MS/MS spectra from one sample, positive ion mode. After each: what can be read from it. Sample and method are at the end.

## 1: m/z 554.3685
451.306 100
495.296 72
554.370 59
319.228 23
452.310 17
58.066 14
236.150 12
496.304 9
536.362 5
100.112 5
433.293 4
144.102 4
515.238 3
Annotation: Losses from the precursor: C3H9N to 495.296. Ion formula probably C30H52NO8+. A better scan would help confirm this. Confidence 0.75. It comes off at 3.4 min.

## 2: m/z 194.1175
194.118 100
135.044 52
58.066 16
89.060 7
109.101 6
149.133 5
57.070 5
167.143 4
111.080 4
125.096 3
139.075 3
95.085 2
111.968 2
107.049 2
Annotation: Losses from the precursor: C3H9N to 135.044. C11H16NO2+; most likely C11H16NO2 as [M]+. No structure assigned. Confidence 0.84. It comes off at 3.4 min.
Possible structures for C11H16NO2 [M]+ (probability): (4-carboxyphenyl)methyl-trimethylazanium, C[N+](C)(C)Cc1ccc(C(=O)O)cc1, p=0.57; (3-carboxyphenyl)methyl-trimethylazanium, C[N+](C)(C)Cc1cccc(C(=O)O)c1, p=0.06; not listed, p=0.37

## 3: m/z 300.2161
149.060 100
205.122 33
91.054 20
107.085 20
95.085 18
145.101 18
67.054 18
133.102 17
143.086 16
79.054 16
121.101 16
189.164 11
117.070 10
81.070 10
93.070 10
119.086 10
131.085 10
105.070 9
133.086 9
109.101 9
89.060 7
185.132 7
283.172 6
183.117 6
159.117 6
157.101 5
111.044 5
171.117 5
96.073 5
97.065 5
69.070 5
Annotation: Fragment formulas: 205.122 C13H17O2+, 149.060 C9H9O2+, 91.054 C7H7+. C16H30NO4+; most likely C16H26O4 as [M+NH4]+. No structure assigned. Confidence 0.74. It comes off at 3.4 min.

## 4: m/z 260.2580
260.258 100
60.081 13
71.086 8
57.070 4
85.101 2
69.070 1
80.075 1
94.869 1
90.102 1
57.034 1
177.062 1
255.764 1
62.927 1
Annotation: Peaks explained: 71.086 C5H11+, 60.081 C3H10N+. C15H34NO2+; most likely C15H34NO2 as [M]+. No structure assigned. Confidence 0.76. It comes off at 3.4 min.
Possible structures for C15H34NO2 [M]+ (probability): CCCCCCCCCOCC(O)C[N+](C)(C)C (in silico), p=0.17; not listed, p=0.83

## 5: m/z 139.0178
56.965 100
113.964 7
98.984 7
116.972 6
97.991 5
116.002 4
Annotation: Probably not a sample metabolite as such: calcium adduct ion, CaC4H7N2O+. Confidence 0.92. It comes off at 3.4 min.

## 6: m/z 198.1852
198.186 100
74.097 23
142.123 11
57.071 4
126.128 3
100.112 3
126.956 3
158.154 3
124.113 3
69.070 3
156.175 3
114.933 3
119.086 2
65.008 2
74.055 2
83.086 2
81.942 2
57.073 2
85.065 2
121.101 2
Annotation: Losses from the precursor: C2H2O to 156.175, C4H8 to 142.123. Fragment formulas: 142.123 C8H16NO+, 126.128 C8H16N+, 74.097 C4H12N+, 57.071 C4H9+. C12H24NO+; most likely C12H23NO as [M+H]+. No structure assigned. Confidence 0.90. It comes off at 3.4 min.

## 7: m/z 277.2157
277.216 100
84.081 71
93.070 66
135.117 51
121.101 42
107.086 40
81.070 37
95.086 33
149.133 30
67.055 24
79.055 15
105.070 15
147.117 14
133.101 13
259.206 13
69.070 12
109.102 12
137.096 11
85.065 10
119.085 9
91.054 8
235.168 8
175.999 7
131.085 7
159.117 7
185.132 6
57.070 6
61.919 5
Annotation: Losses from the precursor: H2O to 259.206, C3H6 to 235.168. Low-mass fragments fit 135.117 C10H15+, 93.070 C7H9+, 84.081 C5H10N+. It comes off at 3.5 min.

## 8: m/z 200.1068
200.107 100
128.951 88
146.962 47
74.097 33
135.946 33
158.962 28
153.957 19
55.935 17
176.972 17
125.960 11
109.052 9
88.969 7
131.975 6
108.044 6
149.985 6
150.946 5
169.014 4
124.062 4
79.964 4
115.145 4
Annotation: The ion is C13H14NO+. A better scan would help confirm this. Much of the strong signal is not assigned to this ion. It comes off at 3.5 min.

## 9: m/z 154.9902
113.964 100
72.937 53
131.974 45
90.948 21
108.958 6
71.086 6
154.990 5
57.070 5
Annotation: Likely inorganic or metal-containing ion. Confidence 0.80. It comes off at 3.5 min.

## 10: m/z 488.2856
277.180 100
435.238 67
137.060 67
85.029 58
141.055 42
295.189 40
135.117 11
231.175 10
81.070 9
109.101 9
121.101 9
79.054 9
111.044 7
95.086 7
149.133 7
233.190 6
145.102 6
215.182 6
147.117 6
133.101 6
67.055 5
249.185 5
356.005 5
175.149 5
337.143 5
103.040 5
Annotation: Tentative formulas, best first: C24H42NO9+ 0.66; C25H46NO4S2+ 0.09. The first would be C24H38O9 as [M+NH4]+. If C24H42NO9+: peaks explained: 435.238 C24H35O7+, 295.189 C17H27O4+, 277.180 C17H25O3+, 141.055 C7H9O3+, 137.060 C8H9O2+, 85.029 C4H5O2+. It comes off at 3.6 min.

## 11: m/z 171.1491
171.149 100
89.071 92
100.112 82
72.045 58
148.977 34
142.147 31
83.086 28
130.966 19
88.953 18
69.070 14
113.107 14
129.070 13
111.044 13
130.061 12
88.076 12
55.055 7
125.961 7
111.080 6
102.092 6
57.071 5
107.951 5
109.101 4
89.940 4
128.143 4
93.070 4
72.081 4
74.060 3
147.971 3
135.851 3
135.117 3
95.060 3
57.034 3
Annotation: Assigned ions: 100.112 C6H14N+, 89.071 C3H9N2O+, 72.045 C3H6NO+. C9H19N2O+; most likely C9H18N2O as [M+H]+. No structure assigned. Confidence 0.88. It comes off at 3.6 min.
Possible structures for C9H18N2O [M+H]+ (probability): 3-Cyclohexyl-1,1-dimethylurea, CN(C)C(=O)NC1CCCCC1, p=0.32; 1-Cyclohexyl-3-ethylurea, CCNC(=O)NC1CCCCC1, p=0.04; not listed, p=0.64

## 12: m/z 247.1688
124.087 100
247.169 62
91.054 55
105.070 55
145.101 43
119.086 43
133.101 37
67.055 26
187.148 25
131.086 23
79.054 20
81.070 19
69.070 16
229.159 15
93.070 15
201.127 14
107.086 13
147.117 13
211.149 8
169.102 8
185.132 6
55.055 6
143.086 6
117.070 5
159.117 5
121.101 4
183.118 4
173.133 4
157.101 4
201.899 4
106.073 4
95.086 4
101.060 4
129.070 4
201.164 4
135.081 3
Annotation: Losses from the precursor: H2O to 229.159, C2H6O to 201.127, C2H4O2 to 187.148. Fragment formulas: 145.101 C11H13+, 119.086 C9H11+, 105.070 C8H9+, 91.054 C7H7+. The ion is C16H23O2+. Confidence 1.00. It comes off at 3.6 min.

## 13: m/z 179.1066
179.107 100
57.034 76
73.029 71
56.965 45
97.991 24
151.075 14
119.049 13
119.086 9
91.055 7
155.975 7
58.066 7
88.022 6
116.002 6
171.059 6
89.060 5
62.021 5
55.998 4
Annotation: Losses from the precursor: C2H4 to 151.075, C2H4O2 to 119.086. Fragments: 151.075 C9H11O2+, 119.049 C8H7O+, 73.029 C3H5O2+, 57.034 C3H5O+. C11H15O2+; most likely C11H14O2 as [M+H]+. No structure assigned. Confidence 0.85. It comes off at 3.6 min.
Possible structures for C11H14O2 [M+H]+ (probability): 1-(4-ethoxyphenyl)propan-1-one, CCOc1ccc(C(=O)CC)cc1, p=0.10; not listed, p=0.90

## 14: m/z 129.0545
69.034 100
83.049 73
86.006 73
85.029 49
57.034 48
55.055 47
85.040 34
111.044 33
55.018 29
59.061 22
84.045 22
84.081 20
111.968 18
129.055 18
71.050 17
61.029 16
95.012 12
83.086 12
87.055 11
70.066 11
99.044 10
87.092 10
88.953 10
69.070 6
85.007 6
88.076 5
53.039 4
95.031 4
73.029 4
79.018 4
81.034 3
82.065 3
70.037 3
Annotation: Losses from the precursor: H2O to 111.044, CH2O2 to 83.049, C2H4O2 to 69.034, C2H2O3 to 55.055. Low-mass fragments fit 85.029 C4H5O2+, 69.034 C4H5O+, 57.034 C3H5O+. It comes off at 3.6 min.

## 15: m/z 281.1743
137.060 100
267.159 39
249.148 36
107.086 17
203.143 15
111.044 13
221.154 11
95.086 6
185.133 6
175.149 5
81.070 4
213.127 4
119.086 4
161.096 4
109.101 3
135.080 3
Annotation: Losses from the precursor: CH4O to 249.148, C2H4O2 to 221.154. Peaks explained: 267.159 C15H23O4+, 137.060 C8H9O2+. C16H25O4+; most likely C16H24O4 as [M+H]+. No structure assigned. Confidence 0.85. It comes off at 3.6 min.

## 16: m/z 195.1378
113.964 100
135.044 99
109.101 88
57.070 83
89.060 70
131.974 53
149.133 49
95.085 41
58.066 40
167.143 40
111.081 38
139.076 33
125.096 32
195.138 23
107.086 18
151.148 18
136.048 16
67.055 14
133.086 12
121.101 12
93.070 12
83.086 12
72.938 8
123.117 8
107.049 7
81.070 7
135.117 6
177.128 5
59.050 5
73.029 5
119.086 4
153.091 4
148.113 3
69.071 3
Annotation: Losses from the precursor: CO to 167.143, CO2 to 151.148, CH2O2 to 149.133, C4H8 to 139.076. Assigned ions: 109.101 C8H13+, 57.070 C4H9+. C12H19O2+; most likely C12H18O2 as [M+H]+. No structure assigned. Confidence 0.71. It comes off at 3.7 min.

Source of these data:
Source given for the study: environmental samples
MS platform: Q Exactive
Preparation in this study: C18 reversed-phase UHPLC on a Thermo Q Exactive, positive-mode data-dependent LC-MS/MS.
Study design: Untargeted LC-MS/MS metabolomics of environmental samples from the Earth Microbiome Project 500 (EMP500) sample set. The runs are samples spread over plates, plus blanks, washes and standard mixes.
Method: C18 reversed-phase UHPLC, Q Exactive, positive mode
Study: EMP 500 Metabolomics
Repository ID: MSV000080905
